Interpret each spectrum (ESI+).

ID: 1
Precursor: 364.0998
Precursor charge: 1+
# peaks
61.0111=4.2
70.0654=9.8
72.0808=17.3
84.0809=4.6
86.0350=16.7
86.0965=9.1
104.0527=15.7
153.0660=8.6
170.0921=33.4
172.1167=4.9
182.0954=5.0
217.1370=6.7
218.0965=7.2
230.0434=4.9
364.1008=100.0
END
By mass alone: 170.0921 C7H12N3O2+, 153.0660 C7H9N2O2+, 86.0965 C5H12N+, 84.0809 C5H10N+, 72.0808 C4H10N+, 70.0654 C4H8N+. RT 66 s.

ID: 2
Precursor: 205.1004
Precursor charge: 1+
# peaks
57.0340=13.0 [C3H5O+]
72.0446=13.1 [C3H6NO+]
84.0444=11.6 [C4H6NO+]
86.0601=11.5 [C4H8NO+]
102.0372=13.4 [C4H8NS+]
117.0366=12.7 [C5H9OS+ loss of C3H8N2O]
120.0808=24.7 [C8H10N+ loss of H7NO2S]
126.0549=13.0 [C6H8NO2+ loss of C2H9NS]
128.0705=100.0 [C6H10NO2+ loss of C2H7NS]
132.0477=18.4 [C5H10NOS+ loss of C3H7NO]
138.0548=13.4
145.1012=14.6
146.0601=19.3
149.0742=38.0 [C5H13N2OS+ loss of C3H4O]
159.1167=13.4
175.0755=11.0
188.0704=21.4
205.1005=16.5 [C8H17N2O2S+ (precursor)]
END
C8H17N2O2S+; most likely C8H16N2O2S as [M+H]+. No structure assigned. Class: Carboxylic acids and derivatives. RT 177 s.
Candidates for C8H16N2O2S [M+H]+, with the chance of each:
  CCC(=O)NCCC(=O)NCCS (in silico) (15%)
  something else (85%)

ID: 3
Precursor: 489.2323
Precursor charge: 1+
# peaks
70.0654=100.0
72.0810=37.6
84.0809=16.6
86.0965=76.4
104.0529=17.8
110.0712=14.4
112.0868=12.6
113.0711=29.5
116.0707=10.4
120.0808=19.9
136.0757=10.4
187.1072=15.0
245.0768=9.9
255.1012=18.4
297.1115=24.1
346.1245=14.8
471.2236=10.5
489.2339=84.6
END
Neutral losses: H2O to 471.2236. By mass alone: 136.0757 C8H10NO+, 120.0808 C8H10N+, 116.0707 C5H10NO2+, 113.0711 C5H9N2O+, 112.0868 C5H10N3+, 110.0712 C5H8N3+, 86.0965 C5H12N+, 84.0809 C5H10N+, 72.0810 C4H10N+, 70.0654 C4H8N+. Formula candidates: C24H33N4O7+ (91% of fragment height). RT 169 s.

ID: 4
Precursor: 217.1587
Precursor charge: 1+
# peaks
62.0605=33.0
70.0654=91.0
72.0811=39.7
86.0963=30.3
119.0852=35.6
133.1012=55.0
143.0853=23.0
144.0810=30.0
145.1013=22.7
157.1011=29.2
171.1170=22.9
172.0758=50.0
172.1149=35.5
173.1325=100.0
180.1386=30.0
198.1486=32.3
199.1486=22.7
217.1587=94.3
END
Neutral losses: H2O to 199.1486, C2H6O to 171.1170. By mass alone: 173.1325 C13H17+, 171.1170 C13H15+, 157.1011 C12H13+, 145.1013 C11H13+, 144.0810 C10H10N+, 143.0853 C11H11+, 133.1012 C10H13+, 119.0852 C9H11+. RT 158 s.

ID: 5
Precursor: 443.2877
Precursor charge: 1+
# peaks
70.0654=28.3 [C4H8N+]
72.0811=23.6 [C4H10N+]
84.0809=9.3 [C5H10N+]
86.0965=75.1 [C5H12N+]
101.0709=10.7 [C4H9N2O+]
107.0490=22.0 [C7H7O+]
116.0705=41.3 [C5H10NO2+]
149.0600=10.8 [C9H9O2+]
177.0543=10.5 [C10H9O3+]
187.1440=96.0 [C9H19N2O2+]
205.1333=6.1 [C12H17N2O+]
206.1175=100.0 [C12H16NO2+]
207.1207=20.2
215.1391=73.5 [C10H19N2O3+]
220.1330=11.0 [C13H18NO2+]
229.1545=28.8 [C11H21N2O3+]
328.2233=8.8 [C16H30N3O4+]
425.2441=6.5
END
C21H39N4O6+; most likely C21H38N4O6 as [M+H]+. No structure assigned. RT 173 s.

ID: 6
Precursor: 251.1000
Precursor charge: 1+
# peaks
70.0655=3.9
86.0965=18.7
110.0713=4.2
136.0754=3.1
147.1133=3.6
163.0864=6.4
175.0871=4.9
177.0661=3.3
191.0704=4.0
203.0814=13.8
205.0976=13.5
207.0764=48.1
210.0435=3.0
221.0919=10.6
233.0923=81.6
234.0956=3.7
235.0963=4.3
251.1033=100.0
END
By mass alone: 110.0713 C5H8N3+, 86.0965 C5H12N+. RT 91 s.

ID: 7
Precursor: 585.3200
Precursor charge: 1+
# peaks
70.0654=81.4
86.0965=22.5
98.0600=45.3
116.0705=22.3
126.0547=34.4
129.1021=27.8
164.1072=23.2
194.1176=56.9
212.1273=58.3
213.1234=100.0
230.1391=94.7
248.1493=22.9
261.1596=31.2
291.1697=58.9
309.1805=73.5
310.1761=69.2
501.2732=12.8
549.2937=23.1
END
By mass alone: 164.1072 C10H14NO+, 129.1021 C6H13N2O+, 126.0547 C6H8NO2+, 116.0705 C5H10NO2+, 98.0600 C5H8NO+, 86.0965 C5H12N+, 70.0654 C4H8N+. RT 120 s.

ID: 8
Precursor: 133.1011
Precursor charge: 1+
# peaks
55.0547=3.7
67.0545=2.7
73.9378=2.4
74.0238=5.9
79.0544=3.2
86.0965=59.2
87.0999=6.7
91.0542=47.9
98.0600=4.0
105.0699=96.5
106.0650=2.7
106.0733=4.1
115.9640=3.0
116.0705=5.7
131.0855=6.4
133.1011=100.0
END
Neutral losses: C2H4 to 105.0699, C3H6 to 91.0542. By mass alone: 131.0855 C10H11+, 105.0699 C8H9+, 91.0542 C7H7+. RT 139 s.

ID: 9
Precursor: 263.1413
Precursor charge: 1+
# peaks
70.0655=100.0 [C4H8N+]
72.0810=4.5 [C4H10N+]
84.0810=3.9
86.0965=91.3 [C5H12N+]
87.0997=3.8
120.0807=40.3 [C8H10N+]
130.0653=8.8 [C9H8N+]
144.0807=5.3 [C10H10N+]
150.0586=17.0 [C5H12NO2S+]
162.0553=3.9
175.0864=11.3
200.0704=3.8
202.0859=9.9
223.0442=4.2
235.1071=14.7
239.0222=8.6
240.0260=11.3
263.1403=16.3 [C11H23N2O3S+ (precursor)]
END
Likely Leu-met, CSCCC(NC(=O)C(N)CC(C)C)C(=O)O or a close isomer (C11H22N2O3S, [M+H]+). Class: Carboxylic acids and derivatives. RT 70 s.
Candidates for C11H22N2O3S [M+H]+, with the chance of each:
  Leu-met, CSCCC(NC(=O)C(N)CC(C)C)C(=O)O (27%)
  H-Ile-Met-OH, CCC(C)C(N)C(=O)NC(CCSC)C(=O)O (6%)
  something else (67%)

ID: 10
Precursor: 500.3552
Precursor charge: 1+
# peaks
70.0654=50.8 [C4H8N+]
72.0811=34.0 [C4H10N+]
84.0809=10.7 [C5H10N+]
86.0965=92.3 [C5H12N+]
110.0715=19.5 [C5H8N3+]
115.0865=12.2 [C5H11N2O+]
129.1026=9.5 [C6H13N2O+]
156.0770=22.6 [C6H10N3O2+]
185.1035=7.4 [C7H13N4O2+]
211.1555=9.6 [C10H19N4O+]
229.1546=10.6 [C11H21N2O3+]
231.1712=7.6 [C11H23N2O3+]
253.1658=56.7 [C12H21N4O2+]
270.1920=18.4 [C12H24N5O2+]
288.2026=12.9 [C12H26N5O3+]
370.2467=9.3
387.2704=15.9 [C17H35N6O4+]
500.3563=100.0 [C23H46N7O5+ (precursor)]
END
C23H46N7O5+; most likely C23H45N7O5 as [M+H]+. No structure assigned. RT 159 s.

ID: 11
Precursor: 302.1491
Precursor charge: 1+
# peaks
70.0655=34.1 [C4H8N+]
72.0810=8.4 [C4H10N+]
84.0809=10.7 [C5H10N+]
86.0966=16.6 [C5H12N+]
110.0711=7.2 [C5H8N3+]
114.0553=18.2 [C5H8NO2+]
116.0705=25.4 [C5H10NO2+]
130.0652=11.5 [C9H8N+]
132.0806=27.3 [C9H10N+]
144.0812=16.7 [C10H10N+]
144.1018=23.5 [C7H14NO2+]
149.0598=26.9 [C9H9O2+]
159.0918=100.0 [C10H11N2+]
170.0604=23.5 [C11H8NO+]
171.0759=7.8 [C7H11N2O3+]
173.0960=10.6 [C12H13O+]
183.0287=6.9
285.1234=43.9 [C16H17N2O3+ loss of NH3]
END
Likely trp-pro, NC(Cc1c[nH]c2ccccc12)C(=O)N1CCCC1C(=O)O or a close isomer (C16H19N3O3, [M+H]+). RT 155 s.
Candidates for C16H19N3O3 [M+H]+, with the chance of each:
  trp-pro, NC(Cc1c[nH]c2ccccc12)C(=O)N1CCCC1C(=O)O (89%)
  something else (11%)

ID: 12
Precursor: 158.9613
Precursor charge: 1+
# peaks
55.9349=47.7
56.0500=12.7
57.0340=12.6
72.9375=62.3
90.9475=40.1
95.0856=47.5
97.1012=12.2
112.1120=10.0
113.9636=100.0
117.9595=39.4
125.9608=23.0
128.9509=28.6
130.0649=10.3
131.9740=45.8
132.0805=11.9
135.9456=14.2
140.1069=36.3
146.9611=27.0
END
Likely inorganic or metal-containing ion. RT 85 s.

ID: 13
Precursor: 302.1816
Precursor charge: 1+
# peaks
70.0653=4.6 [C4H8N+]
72.0556=4.0
84.0809=2.3
86.0966=14.2 [C5H12N+]
100.0505=100.0 [C3H6N3O+]
126.0659=4.5 [C5H8N3O+]
132.1020=6.3 [C6H14NO2+]
154.0614=10.7 [C6H8N3O2+]
195.9690=2.1
203.1390=2.2
219.9685=7.8
233.9490=5.3
237.9795=11.6
243.1702=2.1
259.0154=2.2
302.1822=8.9 [C12H24N5O4+ (precursor)]
END
Best ion formula, uncertain: C12H24N5O4+. RT 112 s.

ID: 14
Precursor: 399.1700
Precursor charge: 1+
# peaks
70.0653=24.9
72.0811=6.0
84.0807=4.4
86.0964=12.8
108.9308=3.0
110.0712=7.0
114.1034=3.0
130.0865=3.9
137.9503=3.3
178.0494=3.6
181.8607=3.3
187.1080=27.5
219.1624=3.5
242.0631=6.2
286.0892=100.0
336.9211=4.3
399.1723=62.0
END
By mass alone: 110.0712 C5H8N3+, 86.0964 C5H12N+, 72.0811 C4H10N+, 70.0653 C4H8N+. RT 100 s.

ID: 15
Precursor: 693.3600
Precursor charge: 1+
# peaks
70.0655=9.6 [C4H8N+]
72.0811=37.8 [C4H10N+]
74.0602=20.1 [C3H8NO+]
98.0598=5.6 [C5H8NO+]
110.0711=39.1 [C5H8N3+]
126.0547=17.7 [C6H8NO2+]
156.0767=100.0 [C6H10N3O2+]
209.0924=20.8 [C10H13N2O3+]
227.1026=28.4 [C10H15N2O4+]
235.1187=33.5 [C11H15N4O2+]
253.1294=33.6 [C11H17N4O3+]
302.2275=4.8
326.1714=8.7
350.1827=90.8 [C16H24N5O4+]
439.8071=6.1
END
C31H49N8O10+; most likely C31H48N8O10 as [M+H]+. No structure assigned. RT 123 s.
Candidates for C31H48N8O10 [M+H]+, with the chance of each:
  CC(=O)NC(C(=O)NC(C(=O)NC(C(=O)N1CCCC1C(=O)N1CCCC1C(=O)NC(Cc1cnc[nH]1)C(=O)O)C(C)C)C(C)O)C(C)O (in silico) (19%)
  something else (81%)

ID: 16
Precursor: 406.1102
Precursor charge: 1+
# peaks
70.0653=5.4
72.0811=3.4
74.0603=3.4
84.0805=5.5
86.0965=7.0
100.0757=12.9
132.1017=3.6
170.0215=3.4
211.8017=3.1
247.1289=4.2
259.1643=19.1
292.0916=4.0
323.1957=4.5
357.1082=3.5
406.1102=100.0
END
By mass alone: 132.1017 C6H14NO2+, 100.0757 C5H10NO+, 86.0965 C5H12N+, 84.0805 C5H10N+, 74.0603 C3H8NO+, 72.0811 C4H10N+, 70.0653 C4H8N+. RT 98 s.

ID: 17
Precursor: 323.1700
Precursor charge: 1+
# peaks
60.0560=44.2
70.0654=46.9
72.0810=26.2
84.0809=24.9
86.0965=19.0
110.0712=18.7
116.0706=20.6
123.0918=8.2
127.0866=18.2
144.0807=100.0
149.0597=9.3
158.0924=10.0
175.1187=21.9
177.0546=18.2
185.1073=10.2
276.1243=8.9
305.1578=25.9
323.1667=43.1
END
Formula candidates: C15H23N4O4+ (91% of fragment height). The first would be C15H22N4O4 as [M+H]+. If C15H23N4O4+: fragments: 185.1073 C12H13N2+, 177.0546 C10H9O3+, 175.1187 C6H15N4O2+, 158.0924 C6H12N3O2+, 149.0597 C9H9O2+, 144.0807 C10H10N+, 127.0866 C6H11N2O+, 123.0918 C7H11N2+, 116.0706 C5H10NO2+, 110.0712 C5H8N3+, 86.0965 C5H12N+, 84.0809 C5H10N+, 72.0810 C4H10N+, 70.0654 C4H8N+. RT 63 s.

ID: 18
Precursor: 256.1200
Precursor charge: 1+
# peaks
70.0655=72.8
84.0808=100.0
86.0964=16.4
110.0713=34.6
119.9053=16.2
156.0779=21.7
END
By mass alone: 110.0713 C5H8N3+, 86.0964 C5H12N+, 84.0808 C5H10N+, 70.0655 C4H8N+. Formula candidates: C12H19ClN3O+ (77% of fragment height). RT 104 s.

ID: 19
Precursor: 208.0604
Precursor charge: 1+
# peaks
84.9599=5.9
91.0542=4.9 [C7H7+]
105.0699=2.4
119.0854=8.6
120.0808=2.4
125.0703=2.1
129.0701=2.6
147.0804=19.5
147.0913=4.6
149.0599=11.9 [C9H9O2+ loss of CHNO2]
161.0964=5.5
162.0549=100.0 [C9H8NO2+ loss of CH2O2]
163.0582=3.1
163.0750=2.8
179.0542=2.1
190.0497=6.6 [C10H8NO3+ loss of H2O]
208.0605=3.0 [C10H10NO4+ (precursor)]
END
C10H10NO4+; most likely C10H9NO4 as [M+H]+. No structure assigned. RT 73 s.

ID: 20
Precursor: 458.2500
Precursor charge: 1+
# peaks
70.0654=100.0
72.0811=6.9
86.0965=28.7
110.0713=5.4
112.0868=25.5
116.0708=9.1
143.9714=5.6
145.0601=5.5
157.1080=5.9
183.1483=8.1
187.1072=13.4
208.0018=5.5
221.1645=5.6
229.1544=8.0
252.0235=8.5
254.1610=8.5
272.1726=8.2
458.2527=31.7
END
By mass alone: 157.1080 C6H13N4O+, 145.0601 C5H9N2O3+, 116.0708 C5H10NO2+, 112.0868 C5H10N3+, 110.0713 C5H8N3+, 86.0965 C5H12N+, 72.0811 C4H10N+, 70.0654 C4H8N+. RT 114 s.

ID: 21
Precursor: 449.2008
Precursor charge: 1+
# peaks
70.0656=9.8 [C4H8N+]
72.0810=7.4 [C4H10N+]
84.0808=7.6 [C5H10N+]
99.8974=8.3
118.0226=6.3
120.0808=8.6 [C8H10N+]
138.0528=9.2 [C5H9NNaO2+]
235.1051=27.6 [C10H16N2NaO3+]
255.0950=7.6 [C9H16N2NaO5+]
308.1200=11.7
333.2552=7.2
352.1490=16.6
449.2011=100.0 [C19H30N4NaO7+ (precursor)]
END
C19H30N4NaO7+; most likely C19H30N4O7 as [M+Na]+. No structure assigned. This scan alone may not settle the call. RT 93 s.

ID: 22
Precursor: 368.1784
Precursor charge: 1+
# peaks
64.9734=2.5
70.0653=6.4 [C4H8N+]
84.0809=3.4
86.0964=2.9
120.0799=3.0
130.0069=3.4
268.1324=5.7
268.1631=100.0 [C11H23N3NaO3+]
368.1779=75.4 [C15H27N3NaO6+ (precursor)]
END
C15H27N3NaO6+; most likely C15H27N3O6 as [M+Na]+. No structure assigned. RT 109 s.

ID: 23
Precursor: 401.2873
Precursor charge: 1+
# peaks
70.0654=26.7 [C4H8N+]
72.0810=12.1 [C4H10N+]
84.0808=9.0 [C5H10N+]
86.0965=80.8 [C5H12N+]
112.0869=6.7 [C5H10N3+]
115.0866=8.9 [C5H11N2O+]
116.0705=8.2 [C5H10NO2+]
120.0808=3.2
130.0860=4.9 [C6H12NO2+]
156.1133=10.8 [C7H14N3O+]
175.1190=30.7 [C6H15N4O2+]
185.1029=7.7 [C7H13N4O2+]
229.1544=5.7 [C11H21N2O3+]
253.1661=31.0 [C12H21N4O2+]
270.1927=9.8 [C12H24N5O2+]
271.1759=20.1 [C12H23N4O3+]
288.2025=97.7 [C12H26N5O3+]
401.2868=100.0 [C18H37N6O4+ (precursor)]
END
[M+H]+ of C18H36N6O4; a weak lead is Ile-Arg-Leu, CCC(C)C(N)C(=O)NC(CCCN=C(N)N)C(=O)NC(CC(C)C)C(=O)O or something close to it. RT 145 s.

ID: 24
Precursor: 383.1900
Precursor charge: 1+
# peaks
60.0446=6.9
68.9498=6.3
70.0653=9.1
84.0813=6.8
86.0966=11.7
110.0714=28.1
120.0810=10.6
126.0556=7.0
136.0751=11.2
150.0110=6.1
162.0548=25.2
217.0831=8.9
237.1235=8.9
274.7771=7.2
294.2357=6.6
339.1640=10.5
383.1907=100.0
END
By mass alone: 120.0810 C8H10N+, 110.0714 C5H8N3+, 86.0966 C5H12N+, 84.0813 C5H10N+, 70.0653 C4H8N+, 60.0446 C2H6NO+. RT 89 s.

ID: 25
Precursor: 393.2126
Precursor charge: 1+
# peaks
70.0654=17.8 [C4H8N+]
72.0810=20.1 [C4H10N+]
84.0807=9.3 [C5H10N+]
86.0965=49.1 [C5H12N+]
120.0807=100.0 [C8H10N+]
141.1021=6.9 [C7H13N2O+]
155.1177=14.4 [C8H15N2O+]
166.0864=11.2 [C9H12NO2+]
183.1130=10.1 [C9H15N2O2+]
200.1394=42.7 [C9H18N3O2+]
212.0919=3.6
217.0979=11.9 [C12H13N2O2+]
228.1341=6.4 [C10H18N3O3+]
229.1184=7.4 [C10H17N2O4+]
235.1078=6.3 [C12H15N2O3+]
246.1452=6.4 [C10H20N3O4+]
262.1185=11.0 [C13H16N3O3+]
375.2638=6.0
END
[M+H]+ of C19H28N4O5; a weak lead is Asn-Ile-Phe, CCC(C)C(NC(=O)C(N)CC(N)=O)C(=O)NC(Cc1ccccc1)C(=O)O or something close to it. RT 180 s.

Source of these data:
Organism: Homo sapiens
Instrument: Q Exactive
Preparation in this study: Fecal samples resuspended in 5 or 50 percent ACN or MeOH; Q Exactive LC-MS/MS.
Extract: 50% methanol
Material: feces
Title: Fecal characterization test dataset
Repository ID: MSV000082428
